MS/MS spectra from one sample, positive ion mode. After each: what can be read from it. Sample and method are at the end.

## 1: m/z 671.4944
dominant (over 50%): m/z 89.060 [C4H9O2+]
intermediate (15 to 50%): m/z 59.050 [C3H7O+]	71.086 [C5H11+]	133.086 [C6H13O3+]
minor (up to 15%): m/z 57.070 [C4H9+]	80.948	87.044 [C4H7O2+]	164.805	198.161	327.217 [C18H31O5+]	347.905	350.810	353.141	587.147
Likely formula C34H70O12 ([M+H]+, ion C34H71O12+). Likely class: Organooxygen compounds. Estimated probability 0.89. Elutes at 292 s.
Structure candidates for C34H70O12 [M+H]+, most likely first: CCCCCCCCCCCCOCCOCCOCCOCCOCCOCCOCCOCCOCCOCCOCCO, p=52%; not listed, p=48%

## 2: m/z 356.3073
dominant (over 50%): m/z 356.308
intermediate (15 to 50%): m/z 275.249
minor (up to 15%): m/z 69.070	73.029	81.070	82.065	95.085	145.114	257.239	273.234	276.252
Low-mass fragments fit 82.065 C5H8N+, 69.070 C5H9+. Elutes at 306 s.

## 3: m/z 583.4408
dominant (over 50%): m/z 89.060 [C4H9O2+]
intermediate (15 to 50%): m/z 57.070 [C4H9+]	71.086 [C5H11+]	85.101 [C6H13+]	133.086 [C6H13O3+]	282.278
minor (up to 15%): m/z 73.065 [C4H9O+]	87.044 [C4H7O2+]	117.091 [C6H13O2+]	177.112 [C8H17O4+]	281.295	299.304
Likely Polidocanol, CCCCCCCCCCCCOCCOCCOCCOCCOCCOCCOCCOCCOCCO or a close isomer (C30H62O10, [M+H]+). Likely class: Organooxygen compounds. Estimated probability 0.85. Elutes at 293 s.
Structure candidates for C30H62O10 [M+H]+, most likely first: Polidocanol, CCCCCCCCCCCCOCCOCCOCCOCCOCCOCCOCCOCCOCCO, p=85%; not listed, p=15%

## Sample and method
Source given for the study: environmental samples
Instrument: Q Exactive
Preparation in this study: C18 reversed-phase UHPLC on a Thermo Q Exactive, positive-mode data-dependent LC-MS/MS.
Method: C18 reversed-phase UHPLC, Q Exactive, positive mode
Study: EMP 500 Metabolomics
